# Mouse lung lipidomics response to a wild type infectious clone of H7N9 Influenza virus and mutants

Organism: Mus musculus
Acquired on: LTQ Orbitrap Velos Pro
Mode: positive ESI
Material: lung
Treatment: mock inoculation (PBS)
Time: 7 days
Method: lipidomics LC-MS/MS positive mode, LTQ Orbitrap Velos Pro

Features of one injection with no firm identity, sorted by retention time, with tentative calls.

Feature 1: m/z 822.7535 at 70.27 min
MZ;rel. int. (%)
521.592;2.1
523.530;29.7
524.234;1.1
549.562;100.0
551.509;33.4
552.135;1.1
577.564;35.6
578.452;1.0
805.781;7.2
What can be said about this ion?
Ion C51H100NO6+, likely [M+NH4]+ of C51H96O6; structure open. Class: Glycerolipids. A better scan would help confirm this.
Peak formulas, by exact mass: 549.562 C37H73O2+

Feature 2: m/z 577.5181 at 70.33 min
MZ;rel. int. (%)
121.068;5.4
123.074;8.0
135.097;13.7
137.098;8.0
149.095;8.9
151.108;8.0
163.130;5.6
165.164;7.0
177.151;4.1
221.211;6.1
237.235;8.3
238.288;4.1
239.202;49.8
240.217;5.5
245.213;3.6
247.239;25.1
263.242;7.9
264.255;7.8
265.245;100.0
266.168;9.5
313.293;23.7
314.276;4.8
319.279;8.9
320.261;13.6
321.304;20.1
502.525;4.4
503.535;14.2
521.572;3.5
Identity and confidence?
The ion is C37H69O4+. A better scan would help confirm this.

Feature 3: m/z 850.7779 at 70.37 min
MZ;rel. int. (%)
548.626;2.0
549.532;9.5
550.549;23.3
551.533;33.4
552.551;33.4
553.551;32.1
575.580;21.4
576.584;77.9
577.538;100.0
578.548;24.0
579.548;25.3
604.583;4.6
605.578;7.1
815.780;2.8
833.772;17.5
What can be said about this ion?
Best ion formula, uncertain: C53H102NO6+. The selected precursor is its M+2 isotope peak.

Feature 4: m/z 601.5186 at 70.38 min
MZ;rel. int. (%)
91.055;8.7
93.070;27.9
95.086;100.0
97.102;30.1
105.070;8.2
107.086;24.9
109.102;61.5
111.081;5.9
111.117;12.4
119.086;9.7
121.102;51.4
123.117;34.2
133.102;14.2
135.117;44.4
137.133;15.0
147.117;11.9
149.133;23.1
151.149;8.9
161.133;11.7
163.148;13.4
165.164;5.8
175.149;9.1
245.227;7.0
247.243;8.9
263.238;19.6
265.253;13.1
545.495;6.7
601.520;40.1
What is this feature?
Best ion formula, uncertain: C39H69O4+.
Peak formulas, by exact mass: 91.055 C7H7+ | 93.070 C7H9+ | 95.086 C7H11+ | 97.102 C7H13+ | 105.070 C8H9+ | 107.086 C8H11+ | 109.102 C8H13+ | 111.081 C7H11O+ | 111.117 C8H15+ | 119.086 C9H11+ | 121.102 C9H13+ | 123.117 C9H15+ | 133.102 C10H13+ | 135.117 C10H15+ | 137.133 C10H17+ | 147.117 C11H15+ | 149.133 C11H17+ | 151.149 C11H19+ | 161.133 C12H17+ | 163.148 C12H19+ | 165.164 C12H21+ | 175.149 C13H19+ | 245.227 C18H29+ | 247.243 C18H31+ | 263.238 C18H31O+ | 265.253 C18H33O+ | 545.495 C36H65O3+ (loss of C3H4O) | 601.520 C39H69O4+ (precursor)

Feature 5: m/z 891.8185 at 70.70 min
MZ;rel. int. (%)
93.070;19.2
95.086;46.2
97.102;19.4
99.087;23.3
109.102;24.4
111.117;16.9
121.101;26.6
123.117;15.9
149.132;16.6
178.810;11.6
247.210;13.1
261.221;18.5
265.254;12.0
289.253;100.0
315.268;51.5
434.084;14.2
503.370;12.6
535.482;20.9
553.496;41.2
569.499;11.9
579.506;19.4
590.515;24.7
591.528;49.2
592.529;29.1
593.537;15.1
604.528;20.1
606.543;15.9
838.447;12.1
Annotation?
Best ion formula, uncertain: C56H108NO6+. The selected precursor is its M+1 isotope peak.

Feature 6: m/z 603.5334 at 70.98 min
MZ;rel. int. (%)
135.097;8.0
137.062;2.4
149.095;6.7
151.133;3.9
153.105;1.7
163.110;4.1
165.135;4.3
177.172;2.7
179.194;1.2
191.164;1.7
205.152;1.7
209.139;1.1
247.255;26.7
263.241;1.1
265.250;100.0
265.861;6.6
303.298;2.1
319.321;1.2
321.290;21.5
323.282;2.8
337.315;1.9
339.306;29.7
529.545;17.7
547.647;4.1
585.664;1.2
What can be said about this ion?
The ion is C39H71O4+. A better scan would help confirm this.

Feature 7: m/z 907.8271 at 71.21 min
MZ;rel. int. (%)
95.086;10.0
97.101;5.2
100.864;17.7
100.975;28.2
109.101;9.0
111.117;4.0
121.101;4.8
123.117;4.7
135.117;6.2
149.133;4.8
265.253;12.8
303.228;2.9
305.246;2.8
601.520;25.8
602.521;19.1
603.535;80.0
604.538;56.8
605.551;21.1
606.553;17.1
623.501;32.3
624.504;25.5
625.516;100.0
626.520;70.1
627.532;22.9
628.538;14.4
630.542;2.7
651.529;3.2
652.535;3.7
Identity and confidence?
By mass alone: 135.117 C10H15+, 109.101 C8H13+, 97.101 C7H13+, 95.086 C7H11+.

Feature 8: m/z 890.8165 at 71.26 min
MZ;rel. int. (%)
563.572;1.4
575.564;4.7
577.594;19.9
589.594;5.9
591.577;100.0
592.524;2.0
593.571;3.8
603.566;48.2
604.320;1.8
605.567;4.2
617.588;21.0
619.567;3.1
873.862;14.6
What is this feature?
The ion is C56H108NO6+. A better scan would help confirm this.

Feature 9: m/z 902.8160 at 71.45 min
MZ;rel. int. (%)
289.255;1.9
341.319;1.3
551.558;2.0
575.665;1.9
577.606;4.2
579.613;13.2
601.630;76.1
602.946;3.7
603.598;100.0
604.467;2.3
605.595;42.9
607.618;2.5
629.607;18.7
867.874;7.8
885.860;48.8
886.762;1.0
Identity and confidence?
Best ion formula, uncertain: C57H108NO6+.
Peak formulas, by exact mass: 601.630 C42H81O+ | 629.607 C39H81O5+

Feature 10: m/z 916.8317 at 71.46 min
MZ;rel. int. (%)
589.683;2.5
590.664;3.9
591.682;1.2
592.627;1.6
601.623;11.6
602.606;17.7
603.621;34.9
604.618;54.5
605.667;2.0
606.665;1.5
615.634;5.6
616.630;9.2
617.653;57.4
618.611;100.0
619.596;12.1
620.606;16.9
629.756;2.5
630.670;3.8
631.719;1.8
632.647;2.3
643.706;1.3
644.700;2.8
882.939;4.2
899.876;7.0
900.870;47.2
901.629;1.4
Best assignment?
Best ion formula, uncertain: C58H110NO6+.

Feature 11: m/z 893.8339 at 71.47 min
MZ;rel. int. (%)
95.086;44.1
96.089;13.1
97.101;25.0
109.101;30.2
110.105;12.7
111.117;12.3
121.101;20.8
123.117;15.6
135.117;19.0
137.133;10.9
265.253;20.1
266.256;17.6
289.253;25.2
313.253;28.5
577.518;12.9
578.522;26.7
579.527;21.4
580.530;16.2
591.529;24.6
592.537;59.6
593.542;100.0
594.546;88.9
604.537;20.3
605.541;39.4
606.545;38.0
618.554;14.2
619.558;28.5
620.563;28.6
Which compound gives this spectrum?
The ion is C56H110NO6+. Class: Glycerolipids. The selected precursor is its M+1 isotope peak.

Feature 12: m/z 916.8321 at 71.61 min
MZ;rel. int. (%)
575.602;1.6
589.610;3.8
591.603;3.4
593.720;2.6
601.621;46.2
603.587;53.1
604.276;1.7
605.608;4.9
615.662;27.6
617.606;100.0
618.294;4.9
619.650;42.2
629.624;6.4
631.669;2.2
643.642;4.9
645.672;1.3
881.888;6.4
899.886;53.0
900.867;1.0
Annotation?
The ion is C58H110NO6+. A better scan would help confirm this.

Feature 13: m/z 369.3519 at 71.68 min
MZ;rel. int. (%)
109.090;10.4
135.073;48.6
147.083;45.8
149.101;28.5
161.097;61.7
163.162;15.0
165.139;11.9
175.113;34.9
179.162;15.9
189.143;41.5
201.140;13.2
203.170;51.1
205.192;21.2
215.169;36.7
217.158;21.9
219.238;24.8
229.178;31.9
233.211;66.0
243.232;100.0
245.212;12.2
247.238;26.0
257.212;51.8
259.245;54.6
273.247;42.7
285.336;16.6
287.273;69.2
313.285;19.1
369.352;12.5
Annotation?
The ion is C27H45+. A better scan would help confirm this. Some main peaks are unassigned, so the spectrum may be mixed.

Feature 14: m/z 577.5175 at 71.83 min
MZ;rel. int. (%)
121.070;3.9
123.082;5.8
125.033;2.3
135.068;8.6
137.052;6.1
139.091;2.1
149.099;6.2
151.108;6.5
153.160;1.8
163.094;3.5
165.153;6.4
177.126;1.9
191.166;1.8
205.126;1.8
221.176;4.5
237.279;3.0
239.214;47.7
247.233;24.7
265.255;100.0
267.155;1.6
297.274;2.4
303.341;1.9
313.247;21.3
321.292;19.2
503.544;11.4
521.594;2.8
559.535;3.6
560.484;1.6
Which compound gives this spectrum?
The ion is C37H69O4+. A better scan would help confirm this. Some main peaks are unassigned, so the spectrum may be mixed.

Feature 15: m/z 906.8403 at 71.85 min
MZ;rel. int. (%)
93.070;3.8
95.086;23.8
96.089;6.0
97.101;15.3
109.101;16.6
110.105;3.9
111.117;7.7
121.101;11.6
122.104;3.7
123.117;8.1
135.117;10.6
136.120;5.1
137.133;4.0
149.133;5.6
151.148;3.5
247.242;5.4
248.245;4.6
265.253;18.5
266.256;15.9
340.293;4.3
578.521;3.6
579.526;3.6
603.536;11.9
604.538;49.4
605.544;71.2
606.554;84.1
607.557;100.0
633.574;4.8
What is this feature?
Best ion formula, uncertain: C57H110NO6+. The selected precursor is its M+2 isotope peak.

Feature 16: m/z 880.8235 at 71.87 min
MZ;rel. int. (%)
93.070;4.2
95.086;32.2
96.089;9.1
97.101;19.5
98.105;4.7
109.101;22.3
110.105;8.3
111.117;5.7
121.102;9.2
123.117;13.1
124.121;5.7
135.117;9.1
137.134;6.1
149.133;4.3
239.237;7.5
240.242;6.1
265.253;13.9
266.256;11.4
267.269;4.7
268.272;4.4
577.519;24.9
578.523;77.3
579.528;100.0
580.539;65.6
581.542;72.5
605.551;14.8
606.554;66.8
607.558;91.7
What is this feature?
The ion is C55H108NO6+. The selected precursor is its M+2 isotope peak.

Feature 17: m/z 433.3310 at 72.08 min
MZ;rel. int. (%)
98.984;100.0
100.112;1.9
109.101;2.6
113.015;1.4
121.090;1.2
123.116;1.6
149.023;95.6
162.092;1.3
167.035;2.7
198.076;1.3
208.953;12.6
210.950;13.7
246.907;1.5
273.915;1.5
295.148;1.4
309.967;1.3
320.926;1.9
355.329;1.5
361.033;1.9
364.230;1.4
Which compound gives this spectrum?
Best ion formula, uncertain: C27H45O4+. Some main peaks are unassigned, so the spectrum may be mixed.

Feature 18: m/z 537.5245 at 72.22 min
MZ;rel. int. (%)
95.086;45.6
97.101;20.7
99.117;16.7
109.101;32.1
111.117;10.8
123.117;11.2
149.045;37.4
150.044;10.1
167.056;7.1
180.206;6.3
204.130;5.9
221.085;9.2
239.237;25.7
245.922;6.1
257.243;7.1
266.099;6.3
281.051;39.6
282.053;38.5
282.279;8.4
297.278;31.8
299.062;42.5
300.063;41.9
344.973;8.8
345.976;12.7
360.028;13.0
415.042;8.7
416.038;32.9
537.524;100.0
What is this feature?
By mass alone: 123.117 C9H15+, 111.117 C8H15+, 109.101 C8H13+, 99.117 C7H15+, 97.101 C7H13+, 95.086 C7H11+.

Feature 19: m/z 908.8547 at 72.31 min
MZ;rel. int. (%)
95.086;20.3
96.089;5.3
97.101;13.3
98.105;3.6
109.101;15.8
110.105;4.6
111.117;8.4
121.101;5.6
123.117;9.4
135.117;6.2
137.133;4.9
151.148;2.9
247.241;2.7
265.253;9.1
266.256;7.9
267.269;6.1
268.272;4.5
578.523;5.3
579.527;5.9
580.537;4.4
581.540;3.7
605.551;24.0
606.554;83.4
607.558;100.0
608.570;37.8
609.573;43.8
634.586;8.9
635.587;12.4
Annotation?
Best ion formula, uncertain: C57H112NO6+. The selected precursor is its M+2 isotope peak.
